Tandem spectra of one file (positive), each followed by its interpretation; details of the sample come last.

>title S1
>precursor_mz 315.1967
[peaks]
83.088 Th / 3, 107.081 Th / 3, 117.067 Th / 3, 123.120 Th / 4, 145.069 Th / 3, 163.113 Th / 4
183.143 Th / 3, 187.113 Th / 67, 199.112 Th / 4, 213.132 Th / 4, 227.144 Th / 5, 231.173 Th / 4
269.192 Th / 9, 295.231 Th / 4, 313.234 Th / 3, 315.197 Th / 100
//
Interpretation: Ion C20H27O3+, likely [M+H]+ of C20H26O3; structure open. Likely class: Prenol lipids. (p = 0.88). Elutes at 330 s.
Chance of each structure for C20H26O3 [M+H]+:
- CC(C)c1ccc2c(c1)C(=O)CC1C(C)(C(=O)O)CCCC21C (0.43)
- CC(C)c1ccc2c(c1)C(=O)CC1C(C)(OC=O)CCCC21C (0.12)
- none of these (0.45)
Peaks:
- 187.113 C13H15O+
- 199.112 C14H15O+
- 227.144 C16H19O+ (loss of C4H8O2)
- 315.197 precursor

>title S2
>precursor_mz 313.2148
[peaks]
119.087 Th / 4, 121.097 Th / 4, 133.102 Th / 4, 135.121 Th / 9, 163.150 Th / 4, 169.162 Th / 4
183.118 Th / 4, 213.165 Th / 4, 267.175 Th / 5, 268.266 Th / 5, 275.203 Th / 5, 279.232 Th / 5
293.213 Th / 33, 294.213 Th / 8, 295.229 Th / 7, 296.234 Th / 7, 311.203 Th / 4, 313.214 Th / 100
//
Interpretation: Low-mass fragments fit 133.102 C10H13+, 121.097 C4H13N2O2+. Elutes at 333 s.

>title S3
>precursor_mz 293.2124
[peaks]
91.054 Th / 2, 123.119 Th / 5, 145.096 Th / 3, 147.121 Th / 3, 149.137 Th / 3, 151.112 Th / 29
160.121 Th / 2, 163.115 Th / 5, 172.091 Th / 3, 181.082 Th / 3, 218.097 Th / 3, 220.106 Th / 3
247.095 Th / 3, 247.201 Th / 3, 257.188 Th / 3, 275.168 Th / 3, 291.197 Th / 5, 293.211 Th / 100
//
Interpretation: The ion is C18H29O3+. A better scan would help confirm this. (p = 0.96). Elutes at 327 s.
Chance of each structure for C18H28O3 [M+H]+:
- Mueggelone, CCC=CCC1OC1C=CC1CCCCCCCC(=O)O1 (0.13)
- 12,13(S)-EOTrE, CCC=CCC1OC1=CC=CCCCCCCCC(=O)O (0.06)
- none of these (0.81)
Peaks:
- 91.054 C7H7+
- 151.112 C10H15O+
- 293.211 precursor

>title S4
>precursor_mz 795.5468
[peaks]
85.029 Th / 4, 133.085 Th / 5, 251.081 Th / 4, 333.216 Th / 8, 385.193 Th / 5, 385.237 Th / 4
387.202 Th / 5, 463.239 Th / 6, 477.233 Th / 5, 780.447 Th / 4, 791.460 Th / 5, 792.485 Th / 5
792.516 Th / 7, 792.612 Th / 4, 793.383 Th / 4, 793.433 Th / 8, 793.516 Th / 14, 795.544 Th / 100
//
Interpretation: Ion formula probably C39H80NaO14+. Another ion of the same compound would help confirm this. Elutes at 338 s.

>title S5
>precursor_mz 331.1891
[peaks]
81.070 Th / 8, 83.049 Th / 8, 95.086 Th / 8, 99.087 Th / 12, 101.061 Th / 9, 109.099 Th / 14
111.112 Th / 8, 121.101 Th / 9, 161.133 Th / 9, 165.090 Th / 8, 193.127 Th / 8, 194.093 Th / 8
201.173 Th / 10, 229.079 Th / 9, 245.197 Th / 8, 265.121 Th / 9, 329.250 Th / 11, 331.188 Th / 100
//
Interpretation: Ion formula probably C18H28NaO4+. A better scan would help confirm this. Elutes at 336 s.

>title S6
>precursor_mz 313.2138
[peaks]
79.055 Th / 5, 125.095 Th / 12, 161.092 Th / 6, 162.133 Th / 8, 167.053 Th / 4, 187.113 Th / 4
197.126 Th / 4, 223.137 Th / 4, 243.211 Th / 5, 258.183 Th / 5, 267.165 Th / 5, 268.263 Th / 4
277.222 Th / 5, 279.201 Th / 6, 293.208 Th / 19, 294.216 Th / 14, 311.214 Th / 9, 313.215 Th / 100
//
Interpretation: Low-mass fragments fit 161.092 C6H13N2O3+, 79.055 C6H7+. Elutes at 334 s.

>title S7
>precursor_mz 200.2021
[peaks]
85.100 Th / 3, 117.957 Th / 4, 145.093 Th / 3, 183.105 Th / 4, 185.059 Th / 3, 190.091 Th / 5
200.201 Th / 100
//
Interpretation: Ion formula probably C12H26NO+. A better scan would help confirm this. Elutes at 326 s.

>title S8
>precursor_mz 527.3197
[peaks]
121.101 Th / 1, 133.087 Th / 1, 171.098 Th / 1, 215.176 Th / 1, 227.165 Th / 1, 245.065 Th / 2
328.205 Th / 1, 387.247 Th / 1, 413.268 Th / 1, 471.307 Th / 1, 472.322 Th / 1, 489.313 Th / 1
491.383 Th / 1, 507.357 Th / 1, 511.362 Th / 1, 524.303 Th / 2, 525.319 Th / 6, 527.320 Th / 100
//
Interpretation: The ion is C26H48NaO9+. Another ion of the same compound would help confirm this. Elutes at 341 s.

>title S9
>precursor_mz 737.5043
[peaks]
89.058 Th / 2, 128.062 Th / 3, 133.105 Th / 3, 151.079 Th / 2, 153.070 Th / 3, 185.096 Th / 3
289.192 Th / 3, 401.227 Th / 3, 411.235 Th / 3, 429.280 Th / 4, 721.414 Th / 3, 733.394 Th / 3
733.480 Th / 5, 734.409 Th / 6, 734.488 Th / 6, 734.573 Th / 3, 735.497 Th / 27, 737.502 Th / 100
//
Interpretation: Ion formula probably C36H74NaO13+. Another ion of the same compound would help confirm this. Elutes at 324 s.

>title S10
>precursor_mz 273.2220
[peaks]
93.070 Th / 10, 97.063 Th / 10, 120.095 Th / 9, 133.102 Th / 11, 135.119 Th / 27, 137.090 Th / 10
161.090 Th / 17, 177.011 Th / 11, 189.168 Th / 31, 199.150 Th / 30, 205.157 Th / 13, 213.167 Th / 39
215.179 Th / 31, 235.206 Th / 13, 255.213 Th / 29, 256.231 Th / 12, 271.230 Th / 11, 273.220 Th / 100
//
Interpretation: Ion formula probably C19H29O+. Elutes at 340 s.

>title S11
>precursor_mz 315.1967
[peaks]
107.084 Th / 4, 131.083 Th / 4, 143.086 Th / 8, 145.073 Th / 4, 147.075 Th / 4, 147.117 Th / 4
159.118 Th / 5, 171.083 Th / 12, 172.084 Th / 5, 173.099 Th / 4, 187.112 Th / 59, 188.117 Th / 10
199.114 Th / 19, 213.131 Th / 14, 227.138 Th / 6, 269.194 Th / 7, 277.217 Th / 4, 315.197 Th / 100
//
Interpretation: [M+H]+ of C20H26O3; a weak lead is CC(C)c1ccc2c(c1)C(=O)CC1C(C)(C(=O)O)CCCC21C or something close to it. A better scan would help confirm this. (p = 0.54). Elutes at 328 s.
Chance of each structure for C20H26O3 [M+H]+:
- CC(C)c1ccc2c(c1)C(=O)CC1C(C)(C(=O)O)CCCC21C (0.39)
- none of these (0.61)
Peaks:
- 143.086 C11H11+
- 147.117 C11H15+
- 187.112 C13H15O+
- 315.197 precursor

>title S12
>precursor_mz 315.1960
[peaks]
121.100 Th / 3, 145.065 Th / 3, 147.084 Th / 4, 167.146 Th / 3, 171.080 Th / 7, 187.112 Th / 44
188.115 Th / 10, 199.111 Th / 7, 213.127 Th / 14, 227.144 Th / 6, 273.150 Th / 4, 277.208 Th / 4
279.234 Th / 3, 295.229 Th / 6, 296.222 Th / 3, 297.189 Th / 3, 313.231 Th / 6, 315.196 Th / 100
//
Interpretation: [M+H]+ of C20H26O3; probably CC(C)c1ccc2c(c1)C(=O)CC1C(C)(C(=O)O)CCCC21C or a near isomer. (p = 0.75). Elutes at 329 s.
Chance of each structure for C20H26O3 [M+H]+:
- CC(C)c1ccc2c(c1)C(=O)CC1C(C)(C(=O)O)CCCC21C (0.43)
- CC(C)c1ccc2c(c1)C(=O)C(O)C1C(C)(C=O)CCCC21C (0.06)
- none of these (0.51)
Peaks:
- 145.065 C10H9O+
- 171.080 C12H11O+
- 187.112 C13H15O+
- 199.111 C14H15O+
- 213.127 C15H17O+
- 315.196 precursor

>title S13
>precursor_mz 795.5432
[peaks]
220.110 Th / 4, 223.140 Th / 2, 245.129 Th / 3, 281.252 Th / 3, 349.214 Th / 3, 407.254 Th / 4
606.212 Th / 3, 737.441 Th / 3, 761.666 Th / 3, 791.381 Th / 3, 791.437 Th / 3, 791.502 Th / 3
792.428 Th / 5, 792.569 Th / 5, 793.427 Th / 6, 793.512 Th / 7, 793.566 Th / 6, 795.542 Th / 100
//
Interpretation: Ion formula probably C39H80NaO14+. Another ion of the same compound would help confirm this. Elutes at 340 s.

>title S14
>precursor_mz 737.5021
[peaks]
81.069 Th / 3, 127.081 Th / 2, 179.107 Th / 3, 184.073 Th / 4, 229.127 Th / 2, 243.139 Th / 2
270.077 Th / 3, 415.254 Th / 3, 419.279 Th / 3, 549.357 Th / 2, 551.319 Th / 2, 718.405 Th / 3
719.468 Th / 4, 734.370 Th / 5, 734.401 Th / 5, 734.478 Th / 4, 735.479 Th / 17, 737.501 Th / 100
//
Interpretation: The ion is C36H74NaO13+. Another ion of the same compound would help confirm this. Elutes at 323 s.

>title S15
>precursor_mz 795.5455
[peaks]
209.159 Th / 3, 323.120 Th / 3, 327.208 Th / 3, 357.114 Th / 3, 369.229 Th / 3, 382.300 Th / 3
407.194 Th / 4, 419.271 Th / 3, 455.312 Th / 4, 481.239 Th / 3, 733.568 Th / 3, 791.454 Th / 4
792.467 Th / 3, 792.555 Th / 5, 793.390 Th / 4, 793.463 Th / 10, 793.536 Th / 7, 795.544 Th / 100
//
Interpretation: Ion formula probably C39H80NaO14+. Another ion of the same compound would help confirm this. Elutes at 339 s.
